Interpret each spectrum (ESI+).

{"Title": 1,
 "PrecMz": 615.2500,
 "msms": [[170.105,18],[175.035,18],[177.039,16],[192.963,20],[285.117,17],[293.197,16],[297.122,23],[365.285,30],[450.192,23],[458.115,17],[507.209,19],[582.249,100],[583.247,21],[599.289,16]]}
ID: No confident match or formula. RT = 279 s

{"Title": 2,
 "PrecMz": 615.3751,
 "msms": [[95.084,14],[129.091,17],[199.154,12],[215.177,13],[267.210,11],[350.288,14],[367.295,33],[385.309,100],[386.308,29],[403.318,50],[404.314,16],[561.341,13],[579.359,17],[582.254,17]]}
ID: Ion formula C32H55O11+; adduct and structure open. This scan alone may not settle the call. RT = 284 s

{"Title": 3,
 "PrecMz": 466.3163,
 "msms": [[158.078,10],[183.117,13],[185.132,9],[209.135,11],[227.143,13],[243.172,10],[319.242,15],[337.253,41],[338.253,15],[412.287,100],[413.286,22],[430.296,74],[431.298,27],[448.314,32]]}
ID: Ion formula C26H44NO6+; adduct and structure open. This scan alone may not settle the call. RT = 286 s

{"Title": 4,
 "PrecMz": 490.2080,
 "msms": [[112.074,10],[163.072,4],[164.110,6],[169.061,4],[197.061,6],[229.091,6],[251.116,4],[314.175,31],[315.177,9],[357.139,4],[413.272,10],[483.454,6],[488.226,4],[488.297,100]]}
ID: Tentative composition C25H32NO9+. This scan alone may not settle the call. Much of the strong signal is not assigned to this ion. RT = 288 s

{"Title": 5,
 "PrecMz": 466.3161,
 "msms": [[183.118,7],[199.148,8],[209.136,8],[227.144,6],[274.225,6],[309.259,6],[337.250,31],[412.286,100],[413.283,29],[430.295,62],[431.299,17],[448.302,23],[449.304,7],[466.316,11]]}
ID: Ion formula C26H44NO6+; adduct and structure open. This scan alone may not settle the call. RT = 288 s

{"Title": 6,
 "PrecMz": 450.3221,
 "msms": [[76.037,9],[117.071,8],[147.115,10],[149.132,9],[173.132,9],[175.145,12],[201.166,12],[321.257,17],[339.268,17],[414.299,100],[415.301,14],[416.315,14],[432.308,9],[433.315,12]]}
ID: [M+H]+ of C26H43NO5; best candidate, uncertain: glycodeoxycholic acid, CC(CCC(=O)NCC(=O)O)C1CCC2C3CCC4CC(O)CCC4(C)C3CC(O)C12C. Likely class: Steroids and steroid derivatives. This scan alone may not settle the call. Confidence 0.53. RT = 291 s.
Peak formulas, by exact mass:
- m/z 414.299 C26H40NO3+ (2 H2O lost)
- m/z 339.268 C24H35O+ (C2H9NO4 lost)
- m/z 321.257 C24H33+ (C2H11NO5 lost)
- m/z 173.132 C13H17+
- m/z 149.132 C11H17+
- m/z 117.071 C9H9+
Possible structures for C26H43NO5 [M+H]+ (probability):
- glycodeoxycholic acid, CC(CCC(=O)NCC(=O)O)C1CCC2C3CCC4CC(O)CCC4(C)C3CC(O)C12C (0.53)
- none of these (0.47)

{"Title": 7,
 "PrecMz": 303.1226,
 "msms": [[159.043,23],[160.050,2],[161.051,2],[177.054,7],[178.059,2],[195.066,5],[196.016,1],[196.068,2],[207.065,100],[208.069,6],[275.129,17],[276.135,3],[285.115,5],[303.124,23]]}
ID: [M+H-H2O]+ of C17H20O6; best candidate, uncertain: mycophenolic acid, COc1c(C)c2c(c(O)c1CC=C(C)CCC(=O)O)C(=O)OC2. Likely class: Isocoumarans. This scan alone may not settle the call. Confidence 0.65. RT = 292 s.
Peak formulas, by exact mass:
- m/z 303.124 C17H19O5+ precursor
- m/z 207.065 C11H11O4+ (C6H8O lost)
- m/z 177.054 C10H9O3+ (C7H10O2 lost)
- m/z 159.043 C10H7O2+ (C7H12O3 lost)
Possible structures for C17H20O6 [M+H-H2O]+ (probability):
- mycophenolic acid, COc1c(C)c2c(c(O)c1CC=C(C)CCC(=O)O)C(=O)OC2 (0.65)
- COc1c(C)c2c(c(O)c1CCC1(C)CCC(=O)O1)C(=O)OC2 (0.04)
- COc1c(C)c2c(c(O)c1CC=CCCCC(=O)O)C(=O)OC2 (0.04)
- COc1c(C)c2c(c(O)c1CC=CCC(C)C(=O)O)C(=O)OC2 (0.03)
- COc1c(C)c2c(c(O)c1CC=C(C)CCC(=O)O)C(=O)CO2 (0.03)
- none of these (0.21)

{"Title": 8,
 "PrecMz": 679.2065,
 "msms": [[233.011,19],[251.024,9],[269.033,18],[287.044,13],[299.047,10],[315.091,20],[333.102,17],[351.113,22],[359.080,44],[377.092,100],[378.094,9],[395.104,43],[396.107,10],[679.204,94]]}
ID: Candidate ion formulas, none certain: C33H35N4O10S+ (100% of fragment height). RT = 293 s

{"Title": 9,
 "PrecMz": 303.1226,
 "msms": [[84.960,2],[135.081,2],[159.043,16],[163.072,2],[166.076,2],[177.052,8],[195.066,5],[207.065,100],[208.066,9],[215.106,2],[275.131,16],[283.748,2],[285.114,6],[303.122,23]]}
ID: [M+H-H2O]+ of C17H20O6; best candidate, uncertain: mycophenolic acid, COc1c(C)c2c(c(O)c1CC=C(C)CCC(=O)O)C(=O)OC2. Likely class: Isocoumarans. This scan alone may not settle the call. Confidence 0.65. RT = 294 s.
Peak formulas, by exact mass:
- m/z 207.065 C11H11O4+ (C6H8O lost)
- m/z 195.066 C10H11O4+ (C7H8O lost)
- m/z 159.043 C10H7O2+ (C7H12O3 lost)
Possible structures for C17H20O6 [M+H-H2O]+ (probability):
- mycophenolic acid, COc1c(C)c2c(c(O)c1CC=C(C)CCC(=O)O)C(=O)OC2 (0.65)
- COc1c(C)c2c(c(O)c1CCC1(C)CCC(=O)O1)C(=O)OC2 (0.04)
- COc1c(C)c2c(c(O)c1CC=CCCCC(=O)O)C(=O)OC2 (0.04)
- COc1c(C)c2c(c(O)c1CC=CCC(C)C(=O)O)C(=O)OC2 (0.03)
- COc1c(C)c2c(c(O)c1CC=C(C)CCC(=O)O)C(=O)CO2 (0.03)
- none of these (0.21)

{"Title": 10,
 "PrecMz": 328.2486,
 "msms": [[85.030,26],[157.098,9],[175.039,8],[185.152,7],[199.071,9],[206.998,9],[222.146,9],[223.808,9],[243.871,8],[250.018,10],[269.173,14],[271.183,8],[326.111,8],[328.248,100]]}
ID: Ion formula C18H34NO4+; adduct and structure open. This scan alone may not settle the call. RT = 294 s

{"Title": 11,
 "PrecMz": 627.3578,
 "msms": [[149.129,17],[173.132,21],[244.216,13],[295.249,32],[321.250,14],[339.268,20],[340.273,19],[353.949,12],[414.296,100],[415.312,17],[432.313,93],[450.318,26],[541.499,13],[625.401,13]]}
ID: Tentative composition C32H52NO11+. What was isolated is the M+1 isotope of that ion. RT = 296 s

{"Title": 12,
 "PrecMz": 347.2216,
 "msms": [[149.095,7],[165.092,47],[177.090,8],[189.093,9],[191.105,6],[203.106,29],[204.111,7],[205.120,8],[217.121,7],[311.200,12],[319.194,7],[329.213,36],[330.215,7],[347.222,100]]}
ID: C21H31O4+; most likely C21H30O4 as [M+H]+. No structure assigned. This scan alone may not settle the call. Confidence 0.80. RT = 299 s.
Peak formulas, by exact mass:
- m/z 347.222 C21H31O4+ precursor
- m/z 311.200 C21H27O2+ (2 H2O lost)
- m/z 217.121 C14H17O2+ (C7H14O2 lost)
- m/z 203.106 C13H15O2+ (C8H16O2 lost)
- m/z 191.105 C12H15O2+ (C9H16O2 lost)
- m/z 165.092 C10H13O2+ (C11H18O2 lost)
- m/z 149.095 C10H13O+ (C11H18O3 lost)
Possible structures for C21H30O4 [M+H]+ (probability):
- 7'-carboxy-alpha-tocotrienol, CC(=CCCC1(C)CCc2c(C)c(O)c(C)c(C)c2O1)CCC(=O)O (0.28)
- none of these (0.72)

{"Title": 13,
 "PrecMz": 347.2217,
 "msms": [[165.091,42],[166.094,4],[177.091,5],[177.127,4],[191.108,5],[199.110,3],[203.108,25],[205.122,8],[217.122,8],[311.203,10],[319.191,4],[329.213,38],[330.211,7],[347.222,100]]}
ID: Ion formula C21H31O4+; adduct and structure open. This scan alone may not settle the call. RT = 300 s

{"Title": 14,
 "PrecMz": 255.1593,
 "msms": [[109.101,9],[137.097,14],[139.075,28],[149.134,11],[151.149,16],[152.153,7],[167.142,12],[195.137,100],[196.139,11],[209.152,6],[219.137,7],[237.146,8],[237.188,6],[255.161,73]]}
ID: Candidate ion formulas, none certain: C14H23O4+ (41% of fragment height). If right, neutral C14H22O4, [M+H]+. If C14H23O4+: peaks explained: 219.137 C14H19O2+, 195.137 C12H19O2+, 167.142 C11H19O+, 139.075 C8H11O2+, 109.101 C8H13+. Precursor loses C2H4O2 to 195.137. RT = 301 s

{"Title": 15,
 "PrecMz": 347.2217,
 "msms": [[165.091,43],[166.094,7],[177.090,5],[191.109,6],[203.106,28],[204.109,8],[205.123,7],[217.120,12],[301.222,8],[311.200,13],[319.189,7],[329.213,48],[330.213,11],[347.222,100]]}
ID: Ion formula C21H31O4+; adduct and structure open. This scan alone may not settle the call. RT = 301 s

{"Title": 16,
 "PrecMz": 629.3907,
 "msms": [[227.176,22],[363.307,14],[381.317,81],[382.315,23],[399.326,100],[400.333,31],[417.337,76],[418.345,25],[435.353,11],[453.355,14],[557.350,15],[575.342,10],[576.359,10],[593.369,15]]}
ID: C33H57O11+; most likely C33H56O11 as [M+H]+. No structure assigned. Likely class: Steroids and steroid derivatives. Confidence 0.84. RT = 303 s.
Peak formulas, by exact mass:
- m/z 593.369 C33H53O9+ (2 H2O lost)
- m/z 575.342 C29H51O11+ (C4H6 lost)
- m/z 453.355 C27H49O5+ (C6H8O6 lost)
- m/z 418.345 C27H46O3+•
- m/z 417.337 C27H45O3+
- m/z 400.333 C27H44O2+•
- m/z 399.326 C27H43O2+

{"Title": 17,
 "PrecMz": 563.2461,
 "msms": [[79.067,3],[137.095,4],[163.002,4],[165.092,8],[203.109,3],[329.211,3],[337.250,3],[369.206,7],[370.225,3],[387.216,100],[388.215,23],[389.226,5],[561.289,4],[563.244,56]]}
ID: Tentative composition C27H40NaO11+. This scan alone may not settle the call. Confidence 0.81. RT = 303 s.
Peak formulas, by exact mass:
- m/z 563.244 C27H40NaO11+ precursor
- m/z 387.216 C23H31O5+ (C4H9NaO6 lost)
- m/z 369.206 C23H29O4+ (C4H11NaO7 lost)

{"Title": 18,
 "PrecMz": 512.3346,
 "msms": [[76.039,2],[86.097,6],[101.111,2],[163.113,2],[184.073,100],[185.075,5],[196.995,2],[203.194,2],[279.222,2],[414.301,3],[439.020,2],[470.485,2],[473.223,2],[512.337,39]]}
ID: Tentative composition C24H51NO8P+. This scan alone may not settle the call. Confidence 0.79. RT = 305 s.
Peak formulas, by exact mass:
- m/z 512.337 C24H51NO8P+ precursor
- m/z 184.073 C5H15NO4P+
- m/z 86.097 C5H12N+

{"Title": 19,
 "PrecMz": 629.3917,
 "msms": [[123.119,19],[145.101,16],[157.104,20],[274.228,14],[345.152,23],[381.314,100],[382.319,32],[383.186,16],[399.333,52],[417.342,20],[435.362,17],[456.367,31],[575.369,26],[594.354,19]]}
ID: Tentative composition C33H57O11+. This scan alone may not settle the call. RT = 305 s

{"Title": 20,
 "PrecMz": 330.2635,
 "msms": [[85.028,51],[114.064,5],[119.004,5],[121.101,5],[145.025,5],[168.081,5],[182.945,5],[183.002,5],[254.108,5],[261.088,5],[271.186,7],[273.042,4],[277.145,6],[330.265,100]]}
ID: Tentative composition C18H36NO4+. Confidence 0.65. RT = 311 s.
Peak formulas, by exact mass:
- m/z 330.265 C18H36NO4+ precursor
- m/z 121.101 C9H13+
- m/z 85.028 C4H5O2+

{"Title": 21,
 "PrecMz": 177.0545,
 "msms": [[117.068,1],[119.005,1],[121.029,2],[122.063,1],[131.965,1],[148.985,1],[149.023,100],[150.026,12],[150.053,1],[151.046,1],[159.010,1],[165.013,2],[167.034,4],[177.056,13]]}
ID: Ion formula C10H9O3+; adduct and structure open. This scan alone may not settle the call. Confidence 0.98. RT = 314 s.
Peak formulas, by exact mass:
- m/z 177.056 C10H9O3+ precursor
- m/z 149.023 C8H5O3+ (C2H4 lost)
Possible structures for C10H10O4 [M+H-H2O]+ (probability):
- Monoethyl phthalate, CCOC(=O)c1ccccc1C(=O)O (0.32)
- none of these (0.68)

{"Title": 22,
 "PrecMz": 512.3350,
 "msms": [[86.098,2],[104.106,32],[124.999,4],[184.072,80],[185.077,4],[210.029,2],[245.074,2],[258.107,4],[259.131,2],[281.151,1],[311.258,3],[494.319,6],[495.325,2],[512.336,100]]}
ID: C24H51NO8P+; most likely C24H50NO8P as [M+H]+. No structure assigned. This scan alone may not settle the call. Confidence 0.75. RT = 315 s.
Peak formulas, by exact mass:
- m/z 512.336 C24H51NO8P+ precursor
- m/z 184.072 C5H15NO4P+
- m/z 124.999 C2H6O4P+
- m/z 104.106 C5H14NO+

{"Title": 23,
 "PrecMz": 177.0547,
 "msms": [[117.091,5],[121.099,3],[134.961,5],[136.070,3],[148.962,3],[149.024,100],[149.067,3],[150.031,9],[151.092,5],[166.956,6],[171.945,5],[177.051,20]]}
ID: Ion formula C10H9O3+; adduct and structure open. This scan alone may not settle the call. RT = 317 s

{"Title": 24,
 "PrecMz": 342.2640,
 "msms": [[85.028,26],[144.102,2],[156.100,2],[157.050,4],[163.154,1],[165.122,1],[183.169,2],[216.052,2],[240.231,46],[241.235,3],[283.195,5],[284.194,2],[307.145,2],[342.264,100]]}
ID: Ion formula C19H36NO4+; adduct and structure open. This scan alone may not settle the call. Confidence 0.95. RT = 321 s.
Peak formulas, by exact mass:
- m/z 240.231 C15H30NO+ (C4H6O3 lost)
- m/z 144.102 C7H14NO2+ (C12H22O2 lost)
- m/z 85.028 C4H5O2+

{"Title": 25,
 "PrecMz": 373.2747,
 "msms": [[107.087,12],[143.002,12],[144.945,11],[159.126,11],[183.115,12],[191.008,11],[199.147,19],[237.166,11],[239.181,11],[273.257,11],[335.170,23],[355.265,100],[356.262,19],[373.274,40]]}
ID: Ion formula C24H37O3+; adduct and structure open. This scan alone may not settle the call. RT = 326 s

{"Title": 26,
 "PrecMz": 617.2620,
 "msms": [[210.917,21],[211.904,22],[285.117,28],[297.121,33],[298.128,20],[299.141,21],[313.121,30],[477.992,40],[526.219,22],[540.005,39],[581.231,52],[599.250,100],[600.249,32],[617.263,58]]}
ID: Tentative composition C33H37N4O8+. This scan alone may not settle the call. RT = 326 s

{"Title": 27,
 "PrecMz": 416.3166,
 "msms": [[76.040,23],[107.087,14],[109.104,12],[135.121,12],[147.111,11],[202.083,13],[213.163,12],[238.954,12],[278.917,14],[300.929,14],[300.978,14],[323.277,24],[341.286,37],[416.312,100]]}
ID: Fragments with one fitting formula: 76.040 C2H6NO2+. RT = 327 s

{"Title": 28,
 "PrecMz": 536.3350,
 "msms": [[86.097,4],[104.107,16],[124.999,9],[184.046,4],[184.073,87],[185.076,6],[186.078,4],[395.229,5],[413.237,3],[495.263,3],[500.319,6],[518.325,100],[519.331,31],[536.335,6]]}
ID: Tentative composition C26H51NO8P+. RT = 331 s

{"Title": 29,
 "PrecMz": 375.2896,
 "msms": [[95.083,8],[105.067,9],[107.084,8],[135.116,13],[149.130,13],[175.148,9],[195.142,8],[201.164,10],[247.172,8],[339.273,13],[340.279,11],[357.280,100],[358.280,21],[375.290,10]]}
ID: Ion formula C24H39O3+; adduct and structure open. RT = 331 s

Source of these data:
Source: Homo sapiens
Acquired on: maXis 4G
Preparation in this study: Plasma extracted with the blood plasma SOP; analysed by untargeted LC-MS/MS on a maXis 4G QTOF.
Material: blood plasma
Clinical group: liver cirrhosis
Study: Nobel twin study blood plasma
